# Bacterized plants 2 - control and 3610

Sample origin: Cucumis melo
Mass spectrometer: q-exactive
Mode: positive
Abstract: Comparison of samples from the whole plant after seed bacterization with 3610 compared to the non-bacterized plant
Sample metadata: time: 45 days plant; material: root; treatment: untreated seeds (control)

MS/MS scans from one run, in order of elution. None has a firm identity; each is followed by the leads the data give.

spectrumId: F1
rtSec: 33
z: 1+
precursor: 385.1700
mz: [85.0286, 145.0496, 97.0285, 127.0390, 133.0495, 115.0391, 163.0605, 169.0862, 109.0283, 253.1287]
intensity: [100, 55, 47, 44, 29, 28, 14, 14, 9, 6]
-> C15H29O11+; most likely C15H28O11 as [M+H]+. No structure assigned. Confidence 0.73.
Peak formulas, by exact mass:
  253.1287 = C10H21O7+
  169.0862 = C9H13O3+
  163.0605 = C6H11O5+
  145.0496 = C6H9O4+
  133.0495 = C5H9O4+
  127.0390 = C6H7O3+
  115.0391 = C5H7O3+
  109.0283 = C6H5O2+
  97.0285 = C5H5O2+
  85.0286 = C4H5O2+

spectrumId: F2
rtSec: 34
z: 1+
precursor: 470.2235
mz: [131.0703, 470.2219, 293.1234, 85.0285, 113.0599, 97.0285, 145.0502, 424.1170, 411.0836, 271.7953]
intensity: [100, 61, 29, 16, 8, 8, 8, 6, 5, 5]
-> C19H36NO12+; most likely C19H32O12 as [M+NH4]+. No structure assigned. Confidence 0.72.
Peak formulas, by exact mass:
  470.2219 = precursor
  293.1234 = C12H21O8+
  145.0502 = C6H9O4+
  131.0703 = C6H11O3+
  113.0599 = C6H9O2+
  97.0285 = C5H5O2+
  85.0285 = C4H5O2+

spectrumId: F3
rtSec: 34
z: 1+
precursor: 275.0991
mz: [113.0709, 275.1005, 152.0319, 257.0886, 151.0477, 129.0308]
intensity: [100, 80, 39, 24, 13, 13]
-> Tentative composition C12H16N2NaO4+. Confidence 0.54.
Peak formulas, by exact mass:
  275.1005 = precursor
  257.0886 = C12H14N2NaO3+
  152.0319 = C5H7NNaO3+
  151.0477 = C5H8N2NaO2+
  129.0308 = C7H6NaO+
  113.0709 = C5H9N2O+
Structure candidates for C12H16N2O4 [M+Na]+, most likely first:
  NC(CCC(=O)NCc1ccccc1O)C(=O)O (21%)
  NC(CCC(=O)NCc1ccc(O)cc1)C(=O)O (10%)
  other (69%)

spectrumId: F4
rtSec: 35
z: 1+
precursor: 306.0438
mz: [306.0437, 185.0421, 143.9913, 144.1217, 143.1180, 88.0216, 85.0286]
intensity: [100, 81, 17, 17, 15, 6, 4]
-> Likely CN(C)C(=S)SC1OC(CO)C(O)C(O)C1O (C9H17NO5S2, [M+Na]+). Confidence 0.72.
Peak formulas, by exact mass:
  306.0437 = precursor
  143.9913 = C3H7NNaS2+
  88.0216 = C3H6NS+
  85.0286 = C4H5O2+
Structure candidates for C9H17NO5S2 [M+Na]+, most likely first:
  CN(C)C(=S)SC1OC(CO)C(O)C(O)C1O (72%)
  other (28%)

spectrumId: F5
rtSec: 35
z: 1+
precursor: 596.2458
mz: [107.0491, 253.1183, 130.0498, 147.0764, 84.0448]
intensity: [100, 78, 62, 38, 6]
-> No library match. Formula candidates: C27H38N3O12+ (score 0.16, explains 78%). By mass alone: 147.0764 C5H11N2O3+, 130.0498 C5H8NO3+, 107.0491 C7H7O+, 84.0448 C4H6NO+.

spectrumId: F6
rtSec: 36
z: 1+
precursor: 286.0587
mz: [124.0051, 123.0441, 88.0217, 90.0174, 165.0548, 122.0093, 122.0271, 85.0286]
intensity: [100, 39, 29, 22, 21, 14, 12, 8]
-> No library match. Formula: undetermined. Neutral losses: C6H10O5 to 124.0051. By mass alone: 123.0441 C7H7O2+, 85.0286 C4H5O2+.

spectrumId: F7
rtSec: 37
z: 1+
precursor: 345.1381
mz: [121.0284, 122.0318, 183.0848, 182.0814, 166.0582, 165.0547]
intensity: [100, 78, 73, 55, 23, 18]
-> Tentative composition C15H22NO8+. What was isolated is the M+1 isotope of that ion.

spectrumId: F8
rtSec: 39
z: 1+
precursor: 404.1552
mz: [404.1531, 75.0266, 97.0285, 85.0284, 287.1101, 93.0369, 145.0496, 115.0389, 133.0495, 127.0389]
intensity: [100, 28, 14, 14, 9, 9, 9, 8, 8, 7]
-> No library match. Formula candidates: C21H26NO5S+ (score 0.13, explains 94%). By mass alone: 115.0389 C5H7O3+, 97.0285 C5H5O2+, 85.0284 C4H5O2+.

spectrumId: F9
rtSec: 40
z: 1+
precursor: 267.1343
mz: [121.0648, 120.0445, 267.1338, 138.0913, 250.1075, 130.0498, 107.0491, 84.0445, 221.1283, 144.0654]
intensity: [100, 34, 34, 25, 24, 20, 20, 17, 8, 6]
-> Tentatively gamma-glutamyltyramine, NC(CCC(=O)NCCc1ccc(O)cc1)C(=O)O (C13H18N2O4, [M+H]+). Class: Carboxylic acids and derivatives. Confidence 0.69.
Peak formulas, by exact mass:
  267.1338 = precursor
  250.1075 = C13H16NO4+
  221.1283 = C12H17N2O2+
  144.0654 = C6H10NO3+
  138.0913 = C8H12NO+
  130.0498 = C5H8NO3+
  121.0648 = C8H9O+
  120.0445 = C7H6NO+
  107.0491 = C7H7O+
  84.0445 = C4H6NO+
Structure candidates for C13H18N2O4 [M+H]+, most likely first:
  gamma-glutamyltyramine, NC(CCC(=O)NCCc1ccc(O)cc1)C(=O)O (69%)
  NC(=O)CCC(NCCc1ccc(O)cc1)C(=O)O (3%)
  other (28%)

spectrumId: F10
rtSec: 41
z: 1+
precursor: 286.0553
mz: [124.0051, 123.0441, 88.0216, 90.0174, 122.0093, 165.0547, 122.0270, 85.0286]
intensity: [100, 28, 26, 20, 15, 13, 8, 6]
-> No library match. Formula: undetermined. By mass alone: 123.0441 C7H7O2+, 85.0286 C4H5O2+.

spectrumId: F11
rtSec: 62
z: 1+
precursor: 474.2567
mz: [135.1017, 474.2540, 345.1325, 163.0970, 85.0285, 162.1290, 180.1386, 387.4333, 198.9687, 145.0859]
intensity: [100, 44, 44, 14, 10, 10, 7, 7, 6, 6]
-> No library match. Formula: undetermined. By mass alone: 145.0859 C7H13O3+, 135.1017 C6H15O3+, 85.0285 C4H5O2+.

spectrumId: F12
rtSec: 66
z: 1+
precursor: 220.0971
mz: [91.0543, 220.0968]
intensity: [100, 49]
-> Tentative composition C12H14NO3+. A better scan would help confirm this. Confidence 0.89.
Peak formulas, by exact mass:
  220.0968 = precursor
  91.0543 = C7H7+

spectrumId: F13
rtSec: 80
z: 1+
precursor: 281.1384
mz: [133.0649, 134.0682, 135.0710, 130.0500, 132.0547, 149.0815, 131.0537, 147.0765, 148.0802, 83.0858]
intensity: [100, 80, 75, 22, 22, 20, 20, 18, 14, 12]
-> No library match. Formula: undetermined. By mass alone: 147.0765 C5H11N2O3+, 130.0500 C5H8NO3+, 83.0858 C6H11+.

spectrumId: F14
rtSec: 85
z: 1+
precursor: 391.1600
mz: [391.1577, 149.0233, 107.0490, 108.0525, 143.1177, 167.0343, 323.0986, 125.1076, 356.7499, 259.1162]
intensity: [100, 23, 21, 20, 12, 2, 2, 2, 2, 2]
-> C15H28NaO10+; most likely C15H28O10 as [M+Na]+. No structure assigned. This ion alone may not settle the call. Confidence 0.82.
Peak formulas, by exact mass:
  391.1577 = precursor
  259.1162 = C10H20NaO6+
  167.0343 = C8H7O4+
  149.0233 = C8H5O3+
  107.0490 = C7H7O+

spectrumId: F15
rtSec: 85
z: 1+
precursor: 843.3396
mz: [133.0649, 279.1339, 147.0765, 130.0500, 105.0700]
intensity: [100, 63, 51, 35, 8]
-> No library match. Formula: undetermined. By mass alone: 147.0765 C5H11N2O3+, 130.0500 C5H8NO3+, 105.0700 C8H9+.

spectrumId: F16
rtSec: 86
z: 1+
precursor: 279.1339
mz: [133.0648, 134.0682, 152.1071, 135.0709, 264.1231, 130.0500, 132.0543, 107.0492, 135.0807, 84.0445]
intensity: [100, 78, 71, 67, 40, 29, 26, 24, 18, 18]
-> C14H19N2O4+; most likely C14H18N2O4 as [M+H]+. No structure assigned. Class: Carboxylic acids and derivatives. A better scan would help confirm this. Confidence 0.91.
Peak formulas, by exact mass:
  152.1071 = C9H14NO+
  135.0807 = C9H11O+
  133.0648 = C9H9O+
  130.0500 = C5H8NO3+
  107.0492 = C7H7O+
  84.0445 = C4H6NO+
Structure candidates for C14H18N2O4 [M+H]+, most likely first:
  NC(=O)CCC(NCC=Cc1ccc(O)cc1)C(=O)O (in silico) (7%)
  NC(CCC(=O)NC1CCOc2ccccc21)C(=O)O (in silico) (4%)
  other (89%)

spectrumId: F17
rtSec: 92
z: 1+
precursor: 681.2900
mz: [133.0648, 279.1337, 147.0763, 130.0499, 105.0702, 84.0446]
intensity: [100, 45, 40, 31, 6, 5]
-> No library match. Formula: undetermined. By mass alone: 147.0763 C5H11N2O3+, 130.0499 C5H8NO3+, 105.0702 C8H9+.

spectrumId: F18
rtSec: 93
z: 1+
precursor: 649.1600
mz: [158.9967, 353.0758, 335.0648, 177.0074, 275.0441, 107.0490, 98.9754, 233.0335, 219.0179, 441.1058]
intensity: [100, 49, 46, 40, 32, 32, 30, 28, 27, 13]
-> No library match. Formula candidates: C30H35O12P2+ (score 0.14, explains 100%).

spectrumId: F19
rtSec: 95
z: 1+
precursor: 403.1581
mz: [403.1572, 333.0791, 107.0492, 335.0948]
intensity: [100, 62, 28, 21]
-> Tentatively C=C(C)CCOC1OC(COC2OCC(O)C(O)C2O)C(O)C(O)C1O or a related isomer (C16H28O10, [M+Na]+). This ion alone may not settle the call. Confidence 0.52.
Peak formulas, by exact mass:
  403.1572 = precursor
  335.0948 = C11H20NaO10+
  333.0791 = C11H18NaO10+
  107.0492 = C7H7O+

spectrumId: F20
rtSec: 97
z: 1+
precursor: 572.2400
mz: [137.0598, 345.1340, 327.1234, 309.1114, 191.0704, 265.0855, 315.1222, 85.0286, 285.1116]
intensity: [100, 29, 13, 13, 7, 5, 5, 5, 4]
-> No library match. Formula candidates: C32H34N3O7+ (score 0.08, explains 100%).

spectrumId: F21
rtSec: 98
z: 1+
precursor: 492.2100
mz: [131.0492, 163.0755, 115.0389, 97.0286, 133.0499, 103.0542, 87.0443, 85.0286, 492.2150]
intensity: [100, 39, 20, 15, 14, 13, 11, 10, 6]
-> Tentatively COc1cc(C=CCO)ccc1OC1OC(COC2OCC(O)(CO)C2O)C(O)C(O)C1O or a related isomer (C21H30O12, [M+NH4]+). Confidence 0.52.
Peak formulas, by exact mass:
  163.0755 = C10H11O2+
  133.0499 = C5H9O4+
  131.0492 = C9H7O+
  115.0389 = C5H7O3+
  103.0542 = C8H7+
  97.0286 = C5H5O2+
  87.0443 = C4H7O2+
  85.0286 = C4H5O2+
Structure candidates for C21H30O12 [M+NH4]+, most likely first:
  COc1cc(C=CCO)ccc1OC1OC(CO)C(O)C(OC2OCC(O)(CO)C2O)C1O (6%)
  COc1cc(C=CCOC2OC(COC3OCC(O)(CO)C3O)C(O)C(O)C2O)ccc1O (4%)
  COc1cc(C=CCO)ccc1OC1OC(COC2OCC(O)(CO)C2O)C(O)C(O)C1O (4%)
  other (86%)

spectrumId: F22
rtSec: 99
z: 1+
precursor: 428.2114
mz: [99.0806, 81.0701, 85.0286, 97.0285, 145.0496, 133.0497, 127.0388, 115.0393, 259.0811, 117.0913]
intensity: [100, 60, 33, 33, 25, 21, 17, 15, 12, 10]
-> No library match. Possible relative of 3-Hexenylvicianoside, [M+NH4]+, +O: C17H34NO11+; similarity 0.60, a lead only. Formula candidates: C21H34NO6S+ (score 0.45, explains 93%); C17H34NO11+ (score 0.10, explains 93%). By mass alone: 117.0913 C6H13O2+, 115.0393 C5H7O3+, 99.0806 C6H11O+, 97.0285 C5H5O2+, 85.0286 C4H5O2+, 81.0701 C6H9+.

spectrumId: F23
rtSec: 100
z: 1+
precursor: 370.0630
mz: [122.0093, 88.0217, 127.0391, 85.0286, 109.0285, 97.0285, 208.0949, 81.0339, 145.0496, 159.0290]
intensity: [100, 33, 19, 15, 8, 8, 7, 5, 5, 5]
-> C12H20NO8S2+; most likely C12H19NO8S2 as [M+H]+. No structure assigned. Class: Organooxygen compounds. Confidence 0.90.
Peak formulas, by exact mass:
  145.0496 = C6H9O4+
  127.0391 = C6H7O3+
  109.0285 = C6H5O2+
  97.0285 = C5H5O2+
  88.0217 = C3H6NS+
  85.0286 = C4H5O2+
  81.0339 = C5H5O+
Structure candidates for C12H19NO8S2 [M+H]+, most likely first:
  CN(C)C(=S)SC1OC(COC(=O)CC(=O)O)C(O)C(O)C1O (in silico) (17%)
  other (83%)

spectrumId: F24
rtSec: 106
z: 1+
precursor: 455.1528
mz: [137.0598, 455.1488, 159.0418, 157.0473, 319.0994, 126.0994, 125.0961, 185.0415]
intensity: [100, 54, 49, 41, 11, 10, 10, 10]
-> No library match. Formula candidates: C19H28NaO11+ (score 0.74, explains 79%). Top candidate: [M+Na]+ of C19H28O11. Assuming C19H28NaO11+: main product ions: 319.0994 C11H20NaO9+, 185.0415 C6H10NaO5+, 159.0418 C8H8NaO2+, 157.0473 C5H10NaO4+, 137.0598 C8H9O2+, 125.0961 C8H13O+.

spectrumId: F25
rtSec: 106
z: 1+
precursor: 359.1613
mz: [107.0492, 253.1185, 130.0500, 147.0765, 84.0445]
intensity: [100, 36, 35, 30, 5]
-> C19H23N2O5+; most likely C19H22N2O5 as [M+H]+. No structure assigned. Confidence 0.76.
Peak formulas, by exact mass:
  253.1185 = C12H17N2O4+
  147.0765 = C5H11N2O3+
  130.0500 = C5H8NO3+
  107.0492 = C7H7O+
  84.0445 = C4H6NO+

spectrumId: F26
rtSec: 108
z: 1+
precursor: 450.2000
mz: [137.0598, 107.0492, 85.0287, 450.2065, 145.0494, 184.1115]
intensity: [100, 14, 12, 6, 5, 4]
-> Tentatively Benzyl gentiobioside, OCC1OC(OCC2OC(OCc3ccccc3)C(O)C(O)C2O)C(O)C(O)C1O or a related isomer (C19H28O11, [M+NH4]+). Confidence 0.55.
Peak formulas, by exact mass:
  184.1115 = C13H14N+
  145.0494 = C6H9O4+
  137.0598 = C8H9O2+
  107.0492 = C7H7O+
  85.0287 = C4H5O2+

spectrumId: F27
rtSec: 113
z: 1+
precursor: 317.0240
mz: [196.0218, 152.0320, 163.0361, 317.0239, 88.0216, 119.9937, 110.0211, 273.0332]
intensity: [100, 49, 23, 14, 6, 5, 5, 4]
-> Tentative composition C9H14N2NaO5S2+. Class: Carboxylic acids and derivatives. Confidence 0.73.
Peak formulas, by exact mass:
  317.0239 = precursor
  273.0332 = C8H14N2NaO3S2+
  152.0320 = C5H7NNaO3+
  110.0211 = C3H5NNaO2+
  88.0216 = C3H6NS+

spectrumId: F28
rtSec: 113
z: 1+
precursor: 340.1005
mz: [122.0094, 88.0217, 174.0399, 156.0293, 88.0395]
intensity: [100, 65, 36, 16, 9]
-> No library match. Formula candidates: C11H22N3O5S2+ (score 0.29, explains 100%). By mass alone: 88.0395 C3H6NO2+.

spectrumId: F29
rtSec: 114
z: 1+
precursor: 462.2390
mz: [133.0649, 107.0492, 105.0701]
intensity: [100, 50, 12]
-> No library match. Formula: undetermined. By mass alone: 107.0492 C7H7O+, 105.0701 C8H9+.

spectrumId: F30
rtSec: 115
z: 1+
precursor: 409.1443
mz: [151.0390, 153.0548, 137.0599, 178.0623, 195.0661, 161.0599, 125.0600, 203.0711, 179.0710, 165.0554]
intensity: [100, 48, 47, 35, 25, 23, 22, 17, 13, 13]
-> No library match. Formula candidates: C27H21O4+ (score 0.69, explains 95%); C15H25N2O11+ (score 0.15, explains 97%); C19H25N2O6S+ (score 0.10, explains 100%). Assuming C27H21O4+: fragments: 203.0711 C12H11O3+, 195.0661 C10H11O4+, 179.0710 C10H11O3+, 165.0554 C9H9O3+, 161.0599 C10H9O2+, 153.0548 C8H9O3+, 151.0390 C8H7O3+, 137.0599 C8H9O2+, 125.0600 C7H9O2+.

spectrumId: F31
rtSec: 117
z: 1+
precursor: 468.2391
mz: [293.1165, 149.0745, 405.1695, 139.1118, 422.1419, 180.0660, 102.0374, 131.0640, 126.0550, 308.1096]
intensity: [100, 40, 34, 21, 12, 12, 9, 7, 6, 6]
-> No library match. Formula candidates: C19H38N3O8S+ (score 0.09, explains 95%). By mass alone: 139.1118 C9H15O+, 126.0550 C6H8NO2+.

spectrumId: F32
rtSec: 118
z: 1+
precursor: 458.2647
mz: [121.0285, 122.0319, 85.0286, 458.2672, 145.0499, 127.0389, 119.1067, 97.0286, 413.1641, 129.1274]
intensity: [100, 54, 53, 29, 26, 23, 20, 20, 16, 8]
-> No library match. Formula candidates: C25H36N3O5+ (score 0.25, explains 90%). By mass alone: 129.1274 C8H17O+, 127.0389 C6H7O3+, 119.1067 C6H15O2+, 97.0286 C5H5O2+, 85.0286 C4H5O2+.

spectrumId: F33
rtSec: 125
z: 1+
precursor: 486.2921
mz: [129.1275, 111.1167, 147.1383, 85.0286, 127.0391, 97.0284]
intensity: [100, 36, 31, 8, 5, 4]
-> C21H44NO11+; most likely C21H40O11 as [M+NH4]+. No structure assigned. Confidence 0.88.
Peak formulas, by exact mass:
  147.1383 = C8H19O2+
  129.1275 = C8H17O+
  127.0391 = C6H7O3+
  111.1167 = C8H15+
  97.0284 = C5H5O2+
  85.0286 = C4H5O2+

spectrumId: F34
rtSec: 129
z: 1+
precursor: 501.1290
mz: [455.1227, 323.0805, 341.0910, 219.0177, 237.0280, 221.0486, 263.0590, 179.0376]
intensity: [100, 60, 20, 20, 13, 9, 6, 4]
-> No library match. Formula candidates: C19H25N4O10S+ (score 0.40, explains 96%). Neutral losses: CH2O2 to 455.1227.
